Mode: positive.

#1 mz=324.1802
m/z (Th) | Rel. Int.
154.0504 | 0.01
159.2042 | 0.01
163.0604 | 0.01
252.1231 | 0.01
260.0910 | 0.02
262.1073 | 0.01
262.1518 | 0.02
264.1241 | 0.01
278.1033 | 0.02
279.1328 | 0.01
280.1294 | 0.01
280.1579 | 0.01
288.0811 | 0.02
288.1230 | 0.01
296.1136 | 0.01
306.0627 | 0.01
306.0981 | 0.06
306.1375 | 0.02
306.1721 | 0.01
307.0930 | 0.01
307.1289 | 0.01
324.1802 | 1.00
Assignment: Best ion formula, uncertain: C17H26NO5+. The call may need more than this one scan. RT 1.4 min.

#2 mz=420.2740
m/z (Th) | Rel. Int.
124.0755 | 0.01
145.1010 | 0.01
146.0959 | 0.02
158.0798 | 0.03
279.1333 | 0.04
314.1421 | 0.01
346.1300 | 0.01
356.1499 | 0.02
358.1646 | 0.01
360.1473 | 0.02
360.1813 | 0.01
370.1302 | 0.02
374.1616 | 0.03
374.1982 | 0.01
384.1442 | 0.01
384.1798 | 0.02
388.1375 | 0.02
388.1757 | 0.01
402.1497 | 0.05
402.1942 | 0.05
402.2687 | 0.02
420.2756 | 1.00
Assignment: Low-mass fragments fit 146.0959 C10H12N+, 145.1010 C11H13+, 124.0755 C7H10NO+. No formula scored well. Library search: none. RT 4.7 min.

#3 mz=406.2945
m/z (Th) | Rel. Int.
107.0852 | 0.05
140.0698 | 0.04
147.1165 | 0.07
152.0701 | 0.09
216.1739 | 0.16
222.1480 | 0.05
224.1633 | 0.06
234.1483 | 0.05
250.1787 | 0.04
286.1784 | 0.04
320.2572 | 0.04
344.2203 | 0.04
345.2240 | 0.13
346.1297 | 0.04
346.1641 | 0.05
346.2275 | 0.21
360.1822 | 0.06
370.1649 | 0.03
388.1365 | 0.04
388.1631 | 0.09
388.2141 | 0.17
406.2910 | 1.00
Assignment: Best ion formula, uncertain: C24H40NO4+. RT 4.8 min.

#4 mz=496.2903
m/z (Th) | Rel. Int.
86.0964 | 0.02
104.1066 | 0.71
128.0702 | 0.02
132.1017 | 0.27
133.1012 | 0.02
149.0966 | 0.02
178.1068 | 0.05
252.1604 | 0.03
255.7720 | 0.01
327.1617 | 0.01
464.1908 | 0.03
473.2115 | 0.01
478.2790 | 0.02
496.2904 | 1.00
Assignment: Low-mass fragments fit 132.1017 C6H14NO2+, 104.1066 C5H14NO+. No formula scored well. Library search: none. RT 6.1 min.

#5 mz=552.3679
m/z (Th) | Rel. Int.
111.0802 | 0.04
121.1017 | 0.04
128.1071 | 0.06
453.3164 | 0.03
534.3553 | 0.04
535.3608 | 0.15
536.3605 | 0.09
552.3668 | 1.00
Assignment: Neutral losses: H2O to 534.3553. Low-mass fragments fit 111.0802 C7H11O+. No formula scored well. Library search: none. RT 6.2 min.

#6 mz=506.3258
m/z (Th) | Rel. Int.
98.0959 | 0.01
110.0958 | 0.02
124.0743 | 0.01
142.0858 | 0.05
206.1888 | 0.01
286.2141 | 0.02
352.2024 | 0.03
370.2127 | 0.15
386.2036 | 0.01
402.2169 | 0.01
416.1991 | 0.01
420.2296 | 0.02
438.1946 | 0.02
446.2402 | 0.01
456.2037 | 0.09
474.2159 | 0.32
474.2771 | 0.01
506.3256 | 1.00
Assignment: Low-mass fragments fit 142.0858 C7H12NO2+, 110.0958 C7H12N+. No formula scored well. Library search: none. RT 6.6 min.

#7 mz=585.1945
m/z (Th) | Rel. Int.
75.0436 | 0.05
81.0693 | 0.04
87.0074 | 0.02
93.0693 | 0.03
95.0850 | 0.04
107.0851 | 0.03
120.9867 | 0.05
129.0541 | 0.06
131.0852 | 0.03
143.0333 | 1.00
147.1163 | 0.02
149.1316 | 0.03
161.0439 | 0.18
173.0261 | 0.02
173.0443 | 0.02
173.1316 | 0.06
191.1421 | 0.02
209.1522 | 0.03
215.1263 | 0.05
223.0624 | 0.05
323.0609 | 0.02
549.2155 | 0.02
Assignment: Low-mass fragments fit 173.1316 C13H17+, 161.0439 C6H9O5+, 143.0333 C6H7O4+, 129.0541 C6H9O3+, 75.0436 C3H7O2+. No formula scored well. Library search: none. RT 6.6 min.

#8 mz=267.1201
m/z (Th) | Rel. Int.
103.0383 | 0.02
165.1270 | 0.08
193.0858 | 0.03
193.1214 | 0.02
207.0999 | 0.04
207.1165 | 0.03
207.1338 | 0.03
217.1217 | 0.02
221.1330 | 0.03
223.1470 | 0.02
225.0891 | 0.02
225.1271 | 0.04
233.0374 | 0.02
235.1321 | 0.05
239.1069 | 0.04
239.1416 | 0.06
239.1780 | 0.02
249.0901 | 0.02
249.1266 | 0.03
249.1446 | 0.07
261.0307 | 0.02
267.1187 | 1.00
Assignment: Low-mass fragments fit 165.1270 C11H17O+, 103.0383 C4H7O3+. No formula scored well. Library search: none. RT 7.2 min.

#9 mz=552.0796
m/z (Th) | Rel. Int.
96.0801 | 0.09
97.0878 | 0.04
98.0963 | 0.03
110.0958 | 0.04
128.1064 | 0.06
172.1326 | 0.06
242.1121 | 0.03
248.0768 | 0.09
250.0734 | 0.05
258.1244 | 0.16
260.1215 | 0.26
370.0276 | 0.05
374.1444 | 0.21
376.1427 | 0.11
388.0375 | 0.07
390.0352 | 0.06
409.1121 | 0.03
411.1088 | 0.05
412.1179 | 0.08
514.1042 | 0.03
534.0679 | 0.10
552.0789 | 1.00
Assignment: Neutral losses: H2O to 534.0679. Low-mass fragments fit 172.1326 C9H18NO2+, 128.1064 C7H14NO+, 110.0958 C7H12N+, 98.0963 C6H12N+, 96.0801 C6H10N+. No formula scored well. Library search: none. RT 7.5 min.

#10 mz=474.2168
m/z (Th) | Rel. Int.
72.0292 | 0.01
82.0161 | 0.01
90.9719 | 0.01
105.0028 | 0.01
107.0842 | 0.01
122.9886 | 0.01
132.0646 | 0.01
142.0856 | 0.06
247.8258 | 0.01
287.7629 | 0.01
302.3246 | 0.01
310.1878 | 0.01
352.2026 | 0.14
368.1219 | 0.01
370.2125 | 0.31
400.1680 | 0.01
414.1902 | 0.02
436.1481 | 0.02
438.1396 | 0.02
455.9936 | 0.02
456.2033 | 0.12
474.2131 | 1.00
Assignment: Neutral losses: H2O to 456.2033. Low-mass fragments fit 142.0856 C7H12NO2+. No formula scored well. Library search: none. RT 7.5 min.

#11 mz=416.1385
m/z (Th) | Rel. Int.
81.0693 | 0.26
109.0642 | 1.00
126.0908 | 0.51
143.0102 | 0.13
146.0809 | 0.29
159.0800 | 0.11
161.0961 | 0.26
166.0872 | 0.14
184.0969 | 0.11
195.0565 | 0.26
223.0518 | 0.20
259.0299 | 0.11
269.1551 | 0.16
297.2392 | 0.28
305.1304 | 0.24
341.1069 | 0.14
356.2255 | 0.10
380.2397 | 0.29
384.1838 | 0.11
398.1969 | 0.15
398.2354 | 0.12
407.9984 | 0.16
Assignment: Low-mass fragments fit 146.0809 C6H12NO3+, 126.0908 C7H12NO+, 109.0642 C7H9O+, 81.0693 C6H9+. No formula scored well. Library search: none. RT 8.0 min.

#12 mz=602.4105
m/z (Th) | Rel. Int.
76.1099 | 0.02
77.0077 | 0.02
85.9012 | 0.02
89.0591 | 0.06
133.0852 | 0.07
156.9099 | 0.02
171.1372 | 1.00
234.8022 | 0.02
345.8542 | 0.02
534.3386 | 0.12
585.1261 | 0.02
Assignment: [M+NH4]+ of C28H56O12; best candidate, uncertain: CCCCCCCC(=O)OCCOCCOCCOCCOCCOCCOCCOCCOCCOCCO. RT 8.3 min.
Ranked candidates for C28H56O12 [M+NH4]+: CCCCCCCC(=O)OCCOCCOCCOCCOCCOCCOCCOCCOCCOCCO, p=56%; CCCCC(CC)C(=O)OCCOCCOCCOCCOCCOCCOCCOCCOCCOCCO, p=19%; something else, p=25%
Peaks: 89.0591 C4H9O2+; 133.0852 C6H13O3+; 171.1372 C10H19O2+

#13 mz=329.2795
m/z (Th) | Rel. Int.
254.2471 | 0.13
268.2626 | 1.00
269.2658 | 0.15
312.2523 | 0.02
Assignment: Ion C18H37N2O3+, likely [M+H]+ of C18H36N2O3; structure open. RT 8.3 min.
Peaks: 254.2471 C16H32NO+ (C2H5NO2 lost); 268.2626 C17H34NO+ (CH3NO2 lost)

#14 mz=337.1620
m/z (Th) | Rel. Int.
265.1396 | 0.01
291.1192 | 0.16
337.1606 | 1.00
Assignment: Best ion formula, uncertain: C16H26NaO6+. This ion alone may not settle the call. RT 8.5 min.
Peaks: 291.1192 C14H20NaO5+ (C2H6O lost); 337.1606 precursor

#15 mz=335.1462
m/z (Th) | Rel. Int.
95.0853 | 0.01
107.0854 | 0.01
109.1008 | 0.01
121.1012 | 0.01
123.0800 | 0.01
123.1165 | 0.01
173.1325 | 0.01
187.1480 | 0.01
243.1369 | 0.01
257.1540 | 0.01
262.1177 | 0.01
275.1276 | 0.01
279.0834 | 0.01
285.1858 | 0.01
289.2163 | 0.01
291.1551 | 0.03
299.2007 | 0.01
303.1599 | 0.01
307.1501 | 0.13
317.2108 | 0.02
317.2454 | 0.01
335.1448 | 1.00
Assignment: Best ion formula, uncertain: C16H24NaO6+. RT 8.8 min.
Ranked candidates for C16H24O6 [M+Na]+: CC1CCC2C(C)(COC=O)OC3OC4(C)CCC1C32OO4, p=7%; COCC1C(=O)OC2OC3(C)CCC4C(C)CCC1C24OO3, p=4%; CC1C(=O)OC2OC3(C)CCC4C(C)(O)CCC1(C)C24OO3, p=4%; CC1CCC2C(C)C(C(=O)O)OC3OC4(C)CCC1C32OO4, p=3%; something else, p=82%
Peaks: 95.0853 C7H11+; 107.0854 C8H11+; 109.1008 C8H13+; 121.1012 C9H13+; 123.0800 C8H11O+; 123.1165 C9H15+; 173.1325 C13H17+; 187.1480 C14H19+; 243.1369 C16H19O2+ (H5NaO4 lost); 279.0834 C12H16NaO6+ (C4H8 lost); 291.1551 C15H24NaO4+ (CO2 lost); 307.1501 C15H24NaO5+ (CO lost); 335.1448 precursor

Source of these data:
Source given for the study: environmental samples
Acquired on: LTQ Orbitrap Elite
Material: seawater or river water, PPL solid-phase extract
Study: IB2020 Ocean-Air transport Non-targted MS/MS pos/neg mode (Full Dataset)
